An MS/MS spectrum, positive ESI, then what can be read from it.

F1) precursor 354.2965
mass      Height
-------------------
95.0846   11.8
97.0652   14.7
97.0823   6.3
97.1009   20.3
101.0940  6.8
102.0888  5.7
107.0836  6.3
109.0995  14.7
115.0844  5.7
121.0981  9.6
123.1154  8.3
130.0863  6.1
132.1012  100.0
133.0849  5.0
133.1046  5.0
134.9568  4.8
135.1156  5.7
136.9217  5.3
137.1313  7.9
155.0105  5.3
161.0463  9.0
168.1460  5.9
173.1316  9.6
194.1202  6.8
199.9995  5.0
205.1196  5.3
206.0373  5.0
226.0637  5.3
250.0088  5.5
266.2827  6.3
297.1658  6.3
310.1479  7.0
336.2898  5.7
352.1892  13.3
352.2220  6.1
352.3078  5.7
A weak lead: FA 15:1 amide of leucine, C21H39NO3, [M+H]+. RT 11.4 min.
Peak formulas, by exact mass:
- 95.0846 C7H11+
- 97.0652 C6H9O+
- 97.1009 C7H13+
- 101.0940 C6H13O+
- 107.0836 C8H11+
- 109.0995 C8H13+
- 123.1154 C9H15+
- 130.0863 C6H12NO2+
- 132.1012 C6H14NO2+
- 135.1156 C10H15+
- 137.1313 C10H17+
- 173.1316 C13H17+
- 266.2827 C18H36N+ (C3H4O3 lost)
- 336.2898 C21H38NO2+ (H2O lost)

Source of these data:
Sample origin: Photorhabdus or Xenorhabdus
Mass spectrometer: impact
Study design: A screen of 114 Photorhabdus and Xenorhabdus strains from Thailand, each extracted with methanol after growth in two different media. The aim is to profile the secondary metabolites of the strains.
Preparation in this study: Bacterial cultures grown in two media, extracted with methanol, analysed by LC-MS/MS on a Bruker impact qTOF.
Extract: methanol
Material: bacterial culture extract
Method: Bruker impact qTOF LC-MS/MS
Data set: PhotoXeno Thai screen
